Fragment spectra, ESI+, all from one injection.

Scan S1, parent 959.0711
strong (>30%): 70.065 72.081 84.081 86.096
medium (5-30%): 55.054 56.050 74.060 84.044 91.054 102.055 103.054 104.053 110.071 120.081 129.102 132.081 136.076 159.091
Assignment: By mass alone: 159.091 C10H11N2+, 136.076 C8H10NO+, 110.071 C5H8N3+, 103.054 C8H7+, 102.055 C4H8NO2+, 91.054 C7H7+, 86.096 C5H12N+, 84.081 C5H10N+, 84.044 C4H6NO+, 74.060 C3H8NO+, 72.081 C4H10N+, 70.065 C4H8N+, 56.050 C3H6N+, 55.054 C4H7+. Commonly read as 136.076 (tyrosine immonium), 110.071 (histidine immonium), 86.096 (leucine or isoleucine immonium), though other structures fit. Elutes at 324 s.

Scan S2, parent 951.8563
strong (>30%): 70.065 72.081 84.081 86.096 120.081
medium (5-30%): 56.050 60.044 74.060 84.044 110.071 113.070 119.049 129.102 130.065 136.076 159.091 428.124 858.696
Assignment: By mass alone: 159.091 C10H11N2+, 136.076 C8H10NO+, 130.065 C9H8N+, 113.070 C5H9N2O+, 110.071 C5H8N3+, 86.096 C5H12N+, 84.081 C5H10N+, 84.044 C4H6NO+, 74.060 C3H8NO+, 72.081 C4H10N+, 70.065 C4H8N+, 60.044 C2H6NO+, 56.050 C3H6N+. Commonly read as 110.071 (histidine immonium), 86.096 (leucine or isoleucine immonium), 84.081 (lysine or pipecolate immonium), though other structures fit. Elutes at 324 s.

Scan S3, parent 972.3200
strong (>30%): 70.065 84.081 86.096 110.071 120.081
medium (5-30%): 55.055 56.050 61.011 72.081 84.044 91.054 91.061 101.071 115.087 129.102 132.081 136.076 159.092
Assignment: By mass alone: 159.092 C10H11N2+, 136.076 C8H10NO+, 132.081 C9H10N+, 115.087 C5H11N2O+, 110.071 C5H8N3+, 101.071 C4H9N2O+, 91.054 C7H7+, 86.096 C5H12N+, 84.081 C5H10N+, 84.044 C4H6NO+, 72.081 C4H10N+, 70.065 C4H8N+, 56.050 C3H6N+, 55.055 C4H7+. Commonly read as 136.076 (tyrosine immonium), 110.071 (histidine immonium), 86.096 (leucine or isoleucine immonium), though other structures fit. Elutes at 321 s.

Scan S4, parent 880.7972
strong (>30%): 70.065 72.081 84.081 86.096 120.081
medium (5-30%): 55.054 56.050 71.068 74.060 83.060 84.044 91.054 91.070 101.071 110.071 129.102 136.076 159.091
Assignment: By mass alone: 159.091 C10H11N2+, 136.076 C8H10NO+, 110.071 C5H8N3+, 101.071 C4H9N2O+, 91.054 C7H7+, 86.096 C5H12N+, 84.081 C5H10N+, 84.044 C4H6NO+, 83.060 C4H7N2+, 74.060 C3H8NO+, 72.081 C4H10N+, 70.065 C4H8N+, 56.050 C3H6N+, 55.054 C4H7+. Commonly read as 136.076 (tyrosine immonium), 110.071 (histidine immonium), 86.096 (leucine or isoleucine immonium), though other structures fit. Elutes at 325 s.

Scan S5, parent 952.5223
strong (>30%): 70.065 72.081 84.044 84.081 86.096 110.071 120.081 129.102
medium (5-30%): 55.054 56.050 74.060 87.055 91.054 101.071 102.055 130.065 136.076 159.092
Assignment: By mass alone: 159.092 C10H11N2+, 136.076 C8H10NO+, 130.065 C9H8N+, 110.071 C5H8N3+, 102.055 C4H8NO2+, 101.071 C4H9N2O+, 91.054 C7H7+, 87.055 C3H7N2O+, 86.096 C5H12N+, 84.081 C5H10N+, 84.044 C4H6NO+, 74.060 C3H8NO+, 72.081 C4H10N+, 70.065 C4H8N+, 56.050 C3H6N+, 55.054 C4H7+. Commonly read as 136.076 (tyrosine immonium), 110.071 (histidine immonium), 86.096 (leucine or isoleucine immonium), though other structures fit. Elutes at 320 s.

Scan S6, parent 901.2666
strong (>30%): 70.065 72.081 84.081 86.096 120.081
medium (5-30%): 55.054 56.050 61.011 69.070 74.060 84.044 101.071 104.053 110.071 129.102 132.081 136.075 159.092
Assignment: By mass alone: 159.092 C10H11N2+, 136.075 C8H10NO+, 132.081 C9H10N+, 110.071 C5H8N3+, 101.071 C4H9N2O+, 86.096 C5H12N+, 84.081 C5H10N+, 84.044 C4H6NO+, 74.060 C3H8NO+, 72.081 C4H10N+, 70.065 C4H8N+, 69.070 C5H9+, 56.050 C3H6N+, 55.054 C4H7+. Commonly read as 136.075 (tyrosine immonium), 110.071 (histidine immonium), 86.096 (leucine or isoleucine immonium), though other structures fit. Elutes at 322 s.

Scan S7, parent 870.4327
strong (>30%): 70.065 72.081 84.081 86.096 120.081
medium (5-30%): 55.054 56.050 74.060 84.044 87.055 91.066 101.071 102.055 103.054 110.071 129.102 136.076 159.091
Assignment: By mass alone: 159.091 C10H11N2+, 136.076 C8H10NO+, 110.071 C5H8N3+, 103.054 C8H7+, 102.055 C4H8NO2+, 101.071 C4H9N2O+, 87.055 C3H7N2O+, 86.096 C5H12N+, 84.081 C5H10N+, 84.044 C4H6NO+, 74.060 C3H8NO+, 72.081 C4H10N+, 70.065 C4H8N+, 56.050 C3H6N+, 55.054 C4H7+. Commonly read as 136.076 (tyrosine immonium), 110.071 (histidine immonium), 86.096 (leucine or isoleucine immonium), though other structures fit. Elutes at 319 s.

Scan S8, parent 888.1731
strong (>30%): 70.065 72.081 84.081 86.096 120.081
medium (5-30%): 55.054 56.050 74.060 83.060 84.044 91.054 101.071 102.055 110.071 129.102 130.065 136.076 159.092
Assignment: By mass alone: 159.092 C10H11N2+, 136.076 C8H10NO+, 130.065 C9H8N+, 110.071 C5H8N3+, 102.055 C4H8NO2+, 101.071 C4H9N2O+, 91.054 C7H7+, 86.096 C5H12N+, 84.081 C5H10N+, 84.044 C4H6NO+, 83.060 C4H7N2+, 74.060 C3H8NO+, 72.081 C4H10N+, 70.065 C4H8N+, 56.050 C3H6N+, 55.054 C4H7+. Commonly read as 110.071 (histidine immonium), 86.096 (leucine or isoleucine immonium), 84.081 (lysine or pipecolate immonium), though other structures fit. Elutes at 323 s.

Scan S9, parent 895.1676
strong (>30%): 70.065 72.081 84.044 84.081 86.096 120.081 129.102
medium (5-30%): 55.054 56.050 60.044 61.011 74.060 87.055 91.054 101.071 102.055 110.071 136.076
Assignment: By mass alone: 136.076 C8H10NO+, 110.071 C5H8N3+, 102.055 C4H8NO2+, 101.071 C4H9N2O+, 91.054 C7H7+, 87.055 C3H7N2O+, 86.096 C5H12N+, 84.081 C5H10N+, 84.044 C4H6NO+, 74.060 C3H8NO+, 72.081 C4H10N+, 70.065 C4H8N+, 60.044 C2H6NO+, 56.050 C3H6N+, 55.054 C4H7+. Commonly read as 110.071 (histidine immonium), 86.096 (leucine or isoleucine immonium), 84.081 (lysine or pipecolate immonium), though other structures fit. Elutes at 319 s.

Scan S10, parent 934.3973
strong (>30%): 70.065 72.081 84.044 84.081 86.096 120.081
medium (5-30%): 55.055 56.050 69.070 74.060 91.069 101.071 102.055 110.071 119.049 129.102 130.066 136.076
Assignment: By mass alone: 136.076 C8H10NO+, 130.066 C9H8N+, 110.071 C5H8N3+, 102.055 C4H8NO2+, 101.071 C4H9N2O+, 86.096 C5H12N+, 84.081 C5H10N+, 84.044 C4H6NO+, 74.060 C3H8NO+, 72.081 C4H10N+, 70.065 C4H8N+, 69.070 C5H9+, 56.050 C3H6N+, 55.055 C4H7+. Commonly read as 110.071 (histidine immonium), 86.096 (leucine or isoleucine immonium), 84.081 (lysine or pipecolate immonium), though other structures fit. Elutes at 325 s.

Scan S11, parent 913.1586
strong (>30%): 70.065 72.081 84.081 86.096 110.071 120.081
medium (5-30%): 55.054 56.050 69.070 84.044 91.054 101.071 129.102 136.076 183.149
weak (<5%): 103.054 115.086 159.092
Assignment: By mass alone: 136.076 C8H10NO+, 110.071 C5H8N3+, 101.071 C4H9N2O+, 91.054 C7H7+, 86.096 C5H12N+, 84.081 C5H10N+, 84.044 C4H6NO+, 72.081 C4H10N+, 70.065 C4H8N+, 69.070 C5H9+, 56.050 C3H6N+, 55.054 C4H7+. Commonly read as 110.071 (histidine immonium), 86.096 (leucine or isoleucine immonium), 84.081 (lysine or pipecolate immonium), though other structures fit. Elutes at 319 s.

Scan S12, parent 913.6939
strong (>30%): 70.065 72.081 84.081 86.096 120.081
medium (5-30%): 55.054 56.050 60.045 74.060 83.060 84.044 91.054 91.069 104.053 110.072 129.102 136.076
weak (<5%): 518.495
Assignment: By mass alone: 136.076 C8H10NO+, 91.054 C7H7+, 86.096 C5H12N+, 84.081 C5H10N+, 84.044 C4H6NO+, 83.060 C4H7N2+, 74.060 C3H8NO+, 72.081 C4H10N+, 70.065 C4H8N+, 60.045 C2H6NO+, 56.050 C3H6N+, 55.054 C4H7+. Commonly read as 136.076 (tyrosine immonium), 86.096 (leucine or isoleucine immonium), 84.081 (lysine or pipecolate immonium), though other structures fit. Elutes at 322 s.

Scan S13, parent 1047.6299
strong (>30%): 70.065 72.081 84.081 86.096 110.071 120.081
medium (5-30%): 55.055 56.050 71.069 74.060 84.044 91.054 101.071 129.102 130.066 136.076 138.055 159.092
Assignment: By mass alone: 159.092 C10H11N2+, 138.055 C7H8NO2+, 136.076 C8H10NO+, 130.066 C9H8N+, 110.071 C5H8N3+, 101.071 C4H9N2O+, 91.054 C7H7+, 86.096 C5H12N+, 84.081 C5H10N+, 84.044 C4H6NO+, 74.060 C3H8NO+, 72.081 C4H10N+, 70.065 C4H8N+, 56.050 C3H6N+, 55.055 C4H7+. Commonly read as 136.076 (tyrosine immonium), 110.071 (histidine immonium), 86.096 (leucine or isoleucine immonium), though other structures fit. Elutes at 323 s.

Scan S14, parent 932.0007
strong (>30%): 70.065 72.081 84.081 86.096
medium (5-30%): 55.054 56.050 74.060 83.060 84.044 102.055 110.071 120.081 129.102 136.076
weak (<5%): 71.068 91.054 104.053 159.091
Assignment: By mass alone: 136.076 C8H10NO+, 110.071 C5H8N3+, 102.055 C4H8NO2+, 86.096 C5H12N+, 84.081 C5H10N+, 84.044 C4H6NO+, 83.060 C4H7N2+, 74.060 C3H8NO+, 72.081 C4H10N+, 70.065 C4H8N+, 56.050 C3H6N+, 55.054 C4H7+. Commonly read as 110.071 (histidine immonium), 86.096 (leucine or isoleucine immonium), 84.081 (lysine or pipecolate immonium), though other structures fit. Elutes at 322 s.

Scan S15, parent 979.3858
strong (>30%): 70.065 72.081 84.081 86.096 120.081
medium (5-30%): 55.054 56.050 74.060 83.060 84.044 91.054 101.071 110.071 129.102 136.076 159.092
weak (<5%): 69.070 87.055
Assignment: By mass alone: 159.092 C10H11N2+, 136.076 C8H10NO+, 110.071 C5H8N3+, 101.071 C4H9N2O+, 91.054 C7H7+, 86.096 C5H12N+, 84.081 C5H10N+, 84.044 C4H6NO+, 83.060 C4H7N2+, 74.060 C3H8NO+, 72.081 C4H10N+, 70.065 C4H8N+, 56.050 C3H6N+, 55.054 C4H7+. Commonly read as 136.076 (tyrosine immonium), 110.071 (histidine immonium), 86.096 (leucine or isoleucine immonium), though other structures fit. Elutes at 323 s.

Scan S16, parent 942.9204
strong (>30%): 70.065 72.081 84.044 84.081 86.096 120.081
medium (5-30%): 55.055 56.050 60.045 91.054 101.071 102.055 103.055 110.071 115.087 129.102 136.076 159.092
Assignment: By mass alone: 159.092 C10H11N2+, 136.076 C8H10NO+, 115.087 C5H11N2O+, 110.071 C5H8N3+, 103.055 C8H7+, 102.055 C4H8NO2+, 101.071 C4H9N2O+, 91.054 C7H7+, 86.096 C5H12N+, 84.081 C5H10N+, 84.044 C4H6NO+, 72.081 C4H10N+, 70.065 C4H8N+, 60.045 C2H6NO+, 56.050 C3H6N+, 55.055 C4H7+. Commonly read as 110.071 (histidine immonium), 86.096 (leucine or isoleucine immonium), 84.081 (lysine or pipecolate immonium), though other structures fit. Elutes at 322 s.

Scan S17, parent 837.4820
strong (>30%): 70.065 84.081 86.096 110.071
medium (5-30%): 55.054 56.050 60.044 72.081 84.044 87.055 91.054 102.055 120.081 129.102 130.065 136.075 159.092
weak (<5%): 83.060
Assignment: By mass alone: 159.092 C10H11N2+, 130.065 C9H8N+, 110.071 C5H8N3+, 102.055 C4H8NO2+, 91.054 C7H7+, 87.055 C3H7N2O+, 86.096 C5H12N+, 84.081 C5H10N+, 84.044 C4H6NO+, 72.081 C4H10N+, 70.065 C4H8N+, 60.044 C2H6NO+, 56.050 C3H6N+, 55.054 C4H7+. Commonly read as 110.071 (histidine immonium), 86.096 (leucine or isoleucine immonium), 84.081 (lysine or pipecolate immonium), though other structures fit. Elutes at 322 s.

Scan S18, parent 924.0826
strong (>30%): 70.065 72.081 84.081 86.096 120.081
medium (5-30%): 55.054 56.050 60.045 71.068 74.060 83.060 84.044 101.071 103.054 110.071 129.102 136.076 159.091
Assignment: By mass alone: 159.091 C10H11N2+, 136.076 C8H10NO+, 110.071 C5H8N3+, 103.054 C8H7+, 101.071 C4H9N2O+, 86.096 C5H12N+, 84.081 C5H10N+, 84.044 C4H6NO+, 83.060 C4H7N2+, 74.060 C3H8NO+, 72.081 C4H10N+, 70.065 C4H8N+, 60.045 C2H6NO+, 56.050 C3H6N+, 55.054 C4H7+. Commonly read as 136.076 (tyrosine immonium), 110.071 (histidine immonium), 86.096 (leucine or isoleucine immonium), though other structures fit. Elutes at 320 s.

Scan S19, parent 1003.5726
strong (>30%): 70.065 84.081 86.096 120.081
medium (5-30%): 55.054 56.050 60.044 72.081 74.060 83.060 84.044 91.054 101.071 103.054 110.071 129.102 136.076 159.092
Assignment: By mass alone: 159.092 C10H11N2+, 136.076 C8H10NO+, 110.071 C5H8N3+, 103.054 C8H7+, 101.071 C4H9N2O+, 91.054 C7H7+, 86.096 C5H12N+, 84.081 C5H10N+, 84.044 C4H6NO+, 83.060 C4H7N2+, 74.060 C3H8NO+, 72.081 C4H10N+, 70.065 C4H8N+, 60.044 C2H6NO+, 56.050 C3H6N+, 55.054 C4H7+. Commonly read as 136.076 (tyrosine immonium), 110.071 (histidine immonium), 86.096 (leucine or isoleucine immonium), though other structures fit. Elutes at 323 s.

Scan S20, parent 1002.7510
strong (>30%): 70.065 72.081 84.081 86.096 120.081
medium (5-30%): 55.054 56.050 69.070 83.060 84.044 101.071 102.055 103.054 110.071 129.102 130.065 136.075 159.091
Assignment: By mass alone: 159.091 C10H11N2+, 136.075 C8H10NO+, 130.065 C9H8N+, 110.071 C5H8N3+, 103.054 C8H7+, 102.055 C4H8NO2+, 101.071 C4H9N2O+, 86.096 C5H12N+, 84.081 C5H10N+, 84.044 C4H6NO+, 83.060 C4H7N2+, 72.081 C4H10N+, 70.065 C4H8N+, 69.070 C5H9+, 56.050 C3H6N+, 55.054 C4H7+. Commonly read as 110.071 (histidine immonium), 86.096 (leucine or isoleucine immonium), 84.081 (lysine or pipecolate immonium), though other structures fit. Elutes at 320 s.

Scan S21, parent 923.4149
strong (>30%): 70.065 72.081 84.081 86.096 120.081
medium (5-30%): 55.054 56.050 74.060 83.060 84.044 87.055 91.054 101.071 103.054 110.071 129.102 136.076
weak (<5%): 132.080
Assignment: By mass alone: 136.076 C8H10NO+, 110.071 C5H8N3+, 103.054 C8H7+, 101.071 C4H9N2O+, 91.054 C7H7+, 87.055 C3H7N2O+, 86.096 C5H12N+, 84.081 C5H10N+, 84.044 C4H6NO+, 83.060 C4H7N2+, 74.060 C3H8NO+, 72.081 C4H10N+, 70.065 C4H8N+, 56.050 C3H6N+, 55.054 C4H7+. Commonly read as 136.076 (tyrosine immonium), 110.071 (histidine immonium), 86.096 (leucine or isoleucine immonium), though other structures fit. Elutes at 321 s.

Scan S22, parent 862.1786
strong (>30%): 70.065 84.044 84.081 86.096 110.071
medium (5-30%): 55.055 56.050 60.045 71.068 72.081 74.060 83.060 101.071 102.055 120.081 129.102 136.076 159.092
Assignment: By mass alone: 159.092 C10H11N2+, 136.076 C8H10NO+, 110.071 C5H8N3+, 102.055 C4H8NO2+, 101.071 C4H9N2O+, 86.096 C5H12N+, 84.081 C5H10N+, 84.044 C4H6NO+, 83.060 C4H7N2+, 74.060 C3H8NO+, 72.081 C4H10N+, 70.065 C4H8N+, 60.045 C2H6NO+, 56.050 C3H6N+, 55.055 C4H7+. Commonly read as 136.076 (tyrosine immonium), 110.071 (histidine immonium), 86.096 (leucine or isoleucine immonium), though other structures fit. Elutes at 321 s.

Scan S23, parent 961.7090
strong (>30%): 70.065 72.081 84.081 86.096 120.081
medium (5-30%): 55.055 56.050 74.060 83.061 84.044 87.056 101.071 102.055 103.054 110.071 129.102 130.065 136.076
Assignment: By mass alone: 136.076 C8H10NO+, 130.065 C9H8N+, 110.071 C5H8N3+, 103.054 C8H7+, 102.055 C4H8NO2+, 101.071 C4H9N2O+, 87.056 C3H7N2O+, 86.096 C5H12N+, 84.081 C5H10N+, 84.044 C4H6NO+, 83.061 C4H7N2+, 74.060 C3H8NO+, 72.081 C4H10N+, 70.065 C4H8N+, 56.050 C3H6N+, 55.055 C4H7+. Commonly read as 136.076 (tyrosine immonium), 110.071 (histidine immonium), 86.096 (leucine or isoleucine immonium), though other structures fit. Elutes at 323 s.

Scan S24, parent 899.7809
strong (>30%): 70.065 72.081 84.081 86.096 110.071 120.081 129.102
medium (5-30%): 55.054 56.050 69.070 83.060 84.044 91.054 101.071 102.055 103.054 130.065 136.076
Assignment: By mass alone: 136.076 C8H10NO+, 130.065 C9H8N+, 110.071 C5H8N3+, 103.054 C8H7+, 102.055 C4H8NO2+, 101.071 C4H9N2O+, 91.054 C7H7+, 86.096 C5H12N+, 84.081 C5H10N+, 84.044 C4H6NO+, 83.060 C4H7N2+, 72.081 C4H10N+, 70.065 C4H8N+, 69.070 C5H9+, 56.050 C3H6N+, 55.054 C4H7+. Commonly read as 136.076 (tyrosine immonium), 110.071 (histidine immonium), 86.096 (leucine or isoleucine immonium), though other structures fit. Elutes at 320 s.

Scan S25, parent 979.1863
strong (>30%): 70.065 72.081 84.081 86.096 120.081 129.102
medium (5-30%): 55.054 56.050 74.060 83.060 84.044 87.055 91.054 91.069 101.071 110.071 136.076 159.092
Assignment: By mass alone: 159.092 C10H11N2+, 136.076 C8H10NO+, 110.071 C5H8N3+, 101.071 C4H9N2O+, 91.054 C7H7+, 87.055 C3H7N2O+, 86.096 C5H12N+, 84.081 C5H10N+, 84.044 C4H6NO+, 83.060 C4H7N2+, 74.060 C3H8NO+, 72.081 C4H10N+, 70.065 C4H8N+, 56.050 C3H6N+, 55.054 C4H7+. Commonly read as 136.076 (tyrosine immonium), 110.071 (histidine immonium), 86.096 (leucine or isoleucine immonium), though other structures fit. Elutes at 320 s.

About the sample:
Organism or sample type: Mus musculus
Instrument: Q Exactive
Extract: 70% methanol
Genotype: wild type
Material: liver
Project: BAAT knockout mouse metabolome
